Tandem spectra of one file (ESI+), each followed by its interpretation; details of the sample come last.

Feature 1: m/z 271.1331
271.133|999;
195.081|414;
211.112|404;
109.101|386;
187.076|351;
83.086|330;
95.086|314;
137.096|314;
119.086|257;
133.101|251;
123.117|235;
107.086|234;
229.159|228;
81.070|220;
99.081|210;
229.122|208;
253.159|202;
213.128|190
Best ion formula, uncertain: C17H19O3+. May be an in-source fragment. (p = 0.87). RT 9.5 min.
Assigned peaks: 81.070 C6H9+; 83.086 C6H11+; 95.086 C7H11+; 99.081 C6H11O+; 107.086 C8H11+; 109.101 C8H13+; 119.086 C9H11+; 123.117 C9H15+; 133.101 C10H13+; 137.096 C9H13O+; 187.076 C12H11O2+ loss of C5H8O; 195.081 C14H11O+ loss of C3H8O2; 211.112 C15H15O+ loss of C2H4O2; 213.128 C15H17O+ loss of C2H2O2; 229.122 C15H17O2+ loss of C2H2O; 271.133 C17H19O3+ (precursor)

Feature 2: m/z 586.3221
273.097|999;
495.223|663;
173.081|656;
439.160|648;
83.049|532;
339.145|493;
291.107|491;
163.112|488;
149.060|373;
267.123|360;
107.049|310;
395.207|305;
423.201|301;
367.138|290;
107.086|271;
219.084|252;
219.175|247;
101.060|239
Best ion formula, uncertain: C29H48NO11+. (p = 0.57). RT 9.5 min.
Assigned peaks: 83.049 C5H7O+; 101.060 C5H9O2+; 107.049 C7H7O+; 107.086 C8H11+; 149.060 C9H9O2+; 163.112 C11H15O+; 173.081 C8H13O4+; 219.175 C15H23O+; 267.123 C14H19O5+; 273.097 C12H17O7+; 291.107 C12H19O8+; 339.145 C17H23O7+; 367.138 C18H23O8+; 395.207 C21H31O7+; 423.201 C22H31O8+

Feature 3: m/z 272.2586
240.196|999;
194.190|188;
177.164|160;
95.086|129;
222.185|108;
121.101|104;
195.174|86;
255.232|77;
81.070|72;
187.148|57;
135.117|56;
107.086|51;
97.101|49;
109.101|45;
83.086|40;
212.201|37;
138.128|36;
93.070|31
Best ion formula, uncertain: C16H34NO2+. Much of the strong signal is not assigned to this ion. RT 9.5 min.

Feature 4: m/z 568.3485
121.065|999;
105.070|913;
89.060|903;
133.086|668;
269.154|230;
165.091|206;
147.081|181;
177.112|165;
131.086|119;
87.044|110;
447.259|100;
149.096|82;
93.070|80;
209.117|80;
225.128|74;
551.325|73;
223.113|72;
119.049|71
C30H50NO9+; most likely C30H46O9 as [M+NH4]+. No structure assigned. (p = 0.88). RT 9.5 min.
Possible structures for C30H46O9 [M+NH4]+ (probability): CC(c1ccccc1)c1ccc(OCCOCCOCCOCCOCCOCCOCCOCCO)cc1 (in silico) (0.10); none of these (0.90)
Assigned peaks: 87.044 C4H7O2+; 89.060 C4H9O2+; 93.070 C7H9+; 105.070 C8H9+; 119.049 C8H7O+; 121.065 C8H9O+; 131.086 C10H11+; 133.086 C6H13O3+; 147.081 C10H11O+; 149.096 C10H13O+; 165.091 C10H13O2+; 177.112 C8H17O4+; 209.117 C12H17O3+; 223.113 C16H15O+; 225.128 C16H17O+; 269.154 C18H21O2+; 447.259 C22H39O9+

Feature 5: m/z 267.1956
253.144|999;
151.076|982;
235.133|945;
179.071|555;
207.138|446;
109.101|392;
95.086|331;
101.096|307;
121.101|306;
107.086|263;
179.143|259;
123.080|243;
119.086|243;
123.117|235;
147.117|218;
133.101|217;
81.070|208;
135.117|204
Best ion formula, uncertain: C16H27O3+. (p = 0.88). RT 9.6 min.
Possible structures for C16H26O3 [M+H]+ (probability): Juvenile hormone II acid, CCC1(C)OC1CCC(C)=CCCC(C)=CC(=O)O (0.06); COC(=O)C=C(C)CCC=C(C)CCC1OC1(C)C (0.04); 3,4-Dimethyl-5-propyl-2-furanheptanoic acid, CCCc1oc(CCCCCCC(=O)O)c(C)c1C (0.03); none of these (0.87)
Assigned peaks: 81.070 C6H9+; 95.086 C7H11+; 101.096 C6H13O+; 107.086 C8H11+; 109.101 C8H13+; 119.086 C9H11+; 121.101 C9H13+; 123.080 C8H11O+; 123.117 C9H15+; 133.101 C10H13+; 135.117 C10H15+; 147.117 C11H15+; 151.076 C9H11O2+; 179.143 C12H19O+ loss of C4H8O2; 207.138 C13H19O2+ loss of C3H8O

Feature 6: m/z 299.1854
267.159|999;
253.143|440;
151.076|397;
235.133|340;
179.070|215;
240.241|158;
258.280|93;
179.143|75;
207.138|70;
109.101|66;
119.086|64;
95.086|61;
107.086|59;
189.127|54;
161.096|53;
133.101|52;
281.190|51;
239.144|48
C16H27O5+; most likely C16H26O5 as [M+H]+. No structure assigned. (p = 0.78). RT 9.6 min.
Possible structures for C16H26O5 [M+H]+ (probability): Asperpentenone A, CCC(C)C1(OC)OC(C)C2(OC)C(=O)C(C)=C(OC)C12 (0.16); CCOC(=O)C(CC(=O)OC)C1CC(C)OC(C2CC2)C1 (0.14); CCOC(=O)CCC1CCCC(CCC(=O)OCC)C1=O (0.05); none of these (0.65)
Assigned peaks: 95.086 C7H11+; 107.086 C8H11+; 109.101 C8H13+; 119.086 C9H11+; 133.101 C10H13+; 151.076 C9H11O2+; 161.096 C11H13O+; 179.143 C12H19O+; 189.127 C13H17O+; 207.138 C13H19O2+ loss of C3H8O3; 235.133 C14H19O3+ loss of C2H8O2; 253.143 C14H21O4+ loss of C2H6O; 267.159 C15H23O4+ loss of CH4O

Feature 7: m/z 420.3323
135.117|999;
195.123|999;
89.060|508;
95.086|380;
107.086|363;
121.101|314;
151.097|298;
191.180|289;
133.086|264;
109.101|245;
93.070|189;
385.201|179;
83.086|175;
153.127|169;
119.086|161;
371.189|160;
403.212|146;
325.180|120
C22H46NO6+; most likely C22H42O6 as [M+NH4]+. No structure assigned. (p = 0.87). RT 9.6 min.
Assigned peaks: 83.086 C6H11+; 93.070 C7H9+; 95.086 C7H11+; 107.086 C8H11+; 109.101 C8H13+; 119.086 C9H11+; 121.101 C9H13+; 135.117 C10H15+; 151.097 C6H15O4+; 153.127 C10H17O+; 191.180 C14H23+; 195.123 C8H19O5+

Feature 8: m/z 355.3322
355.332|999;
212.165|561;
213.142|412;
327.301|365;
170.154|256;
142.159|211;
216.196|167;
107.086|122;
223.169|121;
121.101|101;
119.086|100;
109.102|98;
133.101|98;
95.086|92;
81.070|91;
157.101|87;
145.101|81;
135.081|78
Neutral losses: C2H4 to 327.301. Fragments with one fitting formula: 170.154 C10H20NO+, 145.101 C11H13+, 142.159 C9H20N+, 135.081 C9H11O+, 133.101 C10H13+, 121.101 C9H13+, 119.086 C9H11+, 109.102 C8H13+, 107.086 C8H11+, 95.086 C7H11+, 81.070 C6H9+. RT 9.6 min.

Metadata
Source given for the study: Ocean Environmental Samples
MS platform: Q Exactive
Study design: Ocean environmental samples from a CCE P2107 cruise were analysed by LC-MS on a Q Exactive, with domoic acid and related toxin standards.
Method: Q Exactive
Setting: ocean, CCE P2107 cruise
Project: 220420 CCEP2107JA EnvMetabOrbi
